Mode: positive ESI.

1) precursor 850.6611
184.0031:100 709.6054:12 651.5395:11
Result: Ion formula probably C50H93NO7P+. A better scan would help confirm this. It comes off at 3234 s.

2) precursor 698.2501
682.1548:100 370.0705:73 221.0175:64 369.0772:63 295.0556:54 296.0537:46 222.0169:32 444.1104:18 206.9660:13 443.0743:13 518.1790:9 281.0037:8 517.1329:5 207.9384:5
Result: Likely siloxane background ion. A better scan would help confirm this. It comes off at 3371 s.

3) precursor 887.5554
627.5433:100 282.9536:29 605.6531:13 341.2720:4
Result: Tentatively the lipid PI 38:4 (C47H83O13P, [M+H]+). A better scan would help confirm this. It comes off at 3285 s.

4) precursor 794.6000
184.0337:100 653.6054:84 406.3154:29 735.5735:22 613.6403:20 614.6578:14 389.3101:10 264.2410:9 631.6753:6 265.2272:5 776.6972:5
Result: Ion formula probably C46H85NO7P+. A better scan would help confirm this. It comes off at 3264 s.

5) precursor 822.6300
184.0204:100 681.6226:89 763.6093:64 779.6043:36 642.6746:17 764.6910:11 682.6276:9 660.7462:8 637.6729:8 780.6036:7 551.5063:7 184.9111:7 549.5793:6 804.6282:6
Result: Ion formula probably C48H89NO7P+. A better scan would help confirm this. Much of the strong signal is not assigned to this ion. It comes off at 3278 s.

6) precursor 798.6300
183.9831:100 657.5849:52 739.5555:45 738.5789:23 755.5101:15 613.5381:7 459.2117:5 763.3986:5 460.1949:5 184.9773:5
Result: Ion formula probably C46H89NO7P+. A better scan would help confirm this. It comes off at 3293 s.

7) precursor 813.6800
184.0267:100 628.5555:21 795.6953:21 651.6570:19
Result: Ion formula probably C47H94N2O6P+. A better scan would help confirm this. It comes off at 3336 s.
Peak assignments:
- 184.0267 = C8H9O3P+•

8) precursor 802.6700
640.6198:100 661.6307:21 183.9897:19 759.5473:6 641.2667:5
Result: Probably HexCer 40:0;O3, C46H91NO9, as [M+H]+. A better scan would help confirm this. It comes off at 3316 s.
Peak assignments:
- 640.6198 = C40H82NO4+

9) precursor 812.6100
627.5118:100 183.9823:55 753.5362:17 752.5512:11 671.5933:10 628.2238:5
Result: Ion formula probably C46H87NO8P+. A better scan would help confirm this. It comes off at 3240 s.

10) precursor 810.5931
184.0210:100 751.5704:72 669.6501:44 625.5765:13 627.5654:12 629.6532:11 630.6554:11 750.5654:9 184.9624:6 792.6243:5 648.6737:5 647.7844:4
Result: Ion formula probably C46H85NO8P+. A better scan would help confirm this. It comes off at 3228 s.

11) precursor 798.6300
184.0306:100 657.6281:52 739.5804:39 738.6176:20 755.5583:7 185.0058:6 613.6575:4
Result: Ion formula probably C46H89NO7P+. It comes off at 3230 s.
Peak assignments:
- 657.6281 = C41H86O3P+
- 739.5804 = C43H82NO6P+•

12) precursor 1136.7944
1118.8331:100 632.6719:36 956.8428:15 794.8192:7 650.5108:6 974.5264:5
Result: Ion formula probably C60H114NO18+. A better scan would help confirm this. Much of the strong signal is not assigned to this ion. It comes off at 3344 s.

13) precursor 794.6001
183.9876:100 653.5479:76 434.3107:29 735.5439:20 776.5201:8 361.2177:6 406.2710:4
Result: Ion formula probably C46H85NO7P+. A better scan would help confirm this. It comes off at 3327 s.

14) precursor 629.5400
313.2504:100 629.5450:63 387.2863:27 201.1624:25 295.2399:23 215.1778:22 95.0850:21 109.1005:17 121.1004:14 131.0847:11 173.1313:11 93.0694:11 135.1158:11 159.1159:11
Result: Fragments with one fitting formula: 173.1313 C13H17+, 159.1159 C12H15+, 135.1158 C10H15+, 131.0847 C10H11+, 121.1004 C9H13+, 109.1005 C8H13+, 95.0850 C7H11+, 93.0694 C7H9+. Candidate ion formulas, none certain: C36H73N2O6+, score 0.18. It comes off at 3235 s.

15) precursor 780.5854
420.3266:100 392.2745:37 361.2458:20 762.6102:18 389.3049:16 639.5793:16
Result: Ion formula C45H83NO7P+; adduct and structure open. A better scan would help confirm this. It comes off at 3263 s.

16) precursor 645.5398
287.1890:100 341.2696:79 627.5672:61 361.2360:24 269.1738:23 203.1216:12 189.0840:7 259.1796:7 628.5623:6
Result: Ion formula C41H73O5+; adduct and structure open. A better scan would help confirm this. Much of the strong signal is not assigned to this ion. It comes off at 3241 s.

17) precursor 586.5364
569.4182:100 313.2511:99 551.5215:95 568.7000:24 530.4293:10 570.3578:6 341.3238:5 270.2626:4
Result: Ion formula probably C35H72NO5+. It comes off at 3221 s.
Peak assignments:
- 313.2511 = C22H33O+

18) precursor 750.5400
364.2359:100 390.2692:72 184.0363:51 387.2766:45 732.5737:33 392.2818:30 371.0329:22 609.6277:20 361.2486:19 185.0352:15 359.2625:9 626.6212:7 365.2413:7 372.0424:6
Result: Ion formula probably C43H77NO7P+. Likely class: Glycerophospholipids. A better scan would help confirm this. It comes off at 3322 s.
Peak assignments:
- 184.0363 = C4H11NO5P+
- 185.0352 = C8H10O3P+
- 361.2486 = C19H38O4P+

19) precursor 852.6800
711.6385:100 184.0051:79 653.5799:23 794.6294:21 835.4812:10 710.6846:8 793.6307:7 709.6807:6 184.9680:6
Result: Ion formula probably C50H95NO7P+. A better scan would help confirm this. It comes off at 3308 s.
Peak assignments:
- 653.5799 = C44H77O3+
- 709.6807 = C49H89O2+
- 711.6385 = C44H88O4P+

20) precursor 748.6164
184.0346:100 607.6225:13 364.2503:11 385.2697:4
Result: Ion formula probably C42H87NO7P+. A better scan would help confirm this. Much of the strong signal is not assigned to this ion. It comes off at 3314 s.

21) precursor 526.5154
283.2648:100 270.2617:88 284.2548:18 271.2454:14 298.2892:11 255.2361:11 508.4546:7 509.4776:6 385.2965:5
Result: Ion formula probably C33H68NO3+. A better scan would help confirm this. It comes off at 3223 s.

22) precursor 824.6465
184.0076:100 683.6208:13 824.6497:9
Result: Ion formula probably C48H91NO7P+. It comes off at 3232 s.

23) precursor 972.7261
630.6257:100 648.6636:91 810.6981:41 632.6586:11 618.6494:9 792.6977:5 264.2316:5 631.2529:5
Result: Ion formula probably C54H102NO13+. A better scan would help confirm this. It comes off at 3337 s.

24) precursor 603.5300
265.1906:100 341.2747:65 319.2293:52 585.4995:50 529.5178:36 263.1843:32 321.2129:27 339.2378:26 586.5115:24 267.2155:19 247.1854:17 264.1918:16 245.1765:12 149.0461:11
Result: Ion formula probably C39H71O4+. It comes off at 3287 s.

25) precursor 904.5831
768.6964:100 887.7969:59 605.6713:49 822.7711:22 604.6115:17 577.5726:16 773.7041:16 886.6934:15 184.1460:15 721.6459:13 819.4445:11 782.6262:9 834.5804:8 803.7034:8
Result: Ion formula probably C47H87NO13P+. A better scan would help confirm this. Much of the strong signal is not assigned to this ion. It comes off at 3315 s.

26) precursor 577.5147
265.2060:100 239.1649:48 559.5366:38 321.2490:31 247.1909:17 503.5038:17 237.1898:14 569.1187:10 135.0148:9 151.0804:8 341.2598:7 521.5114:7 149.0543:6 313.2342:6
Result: Ion formula C37H69O4+; adduct and structure open. A better scan would help confirm this. It comes off at 3321 s.

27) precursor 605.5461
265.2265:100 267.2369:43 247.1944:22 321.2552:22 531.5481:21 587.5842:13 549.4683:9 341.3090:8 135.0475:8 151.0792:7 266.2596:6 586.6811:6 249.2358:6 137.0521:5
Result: Ion formula C39H73O4+; adduct and structure open. A better scan would help confirm this. It comes off at 3349 s.

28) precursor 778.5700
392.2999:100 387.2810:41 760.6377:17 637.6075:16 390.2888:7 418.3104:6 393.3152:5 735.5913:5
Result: Ion formula probably C45H81NO7P+. It comes off at 3251 s.

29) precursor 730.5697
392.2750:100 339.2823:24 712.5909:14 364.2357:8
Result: Ion formula C41H81NO7P+; adduct and structure open. A better scan would help confirm this. It comes off at 3226 s.

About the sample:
Sample origin: Homo sapiens
Acquired on: LTQ Orbitrap Velos
Preparation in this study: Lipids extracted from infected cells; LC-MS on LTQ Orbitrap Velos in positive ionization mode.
Sample metadata: method: lipidomics, positive ionization, LTQ Orbitrap Velos; material: cells; strain: 2B4; dose: MOI 5; time: 12 h post-infection; treatment: icSARS-CoV infection
Data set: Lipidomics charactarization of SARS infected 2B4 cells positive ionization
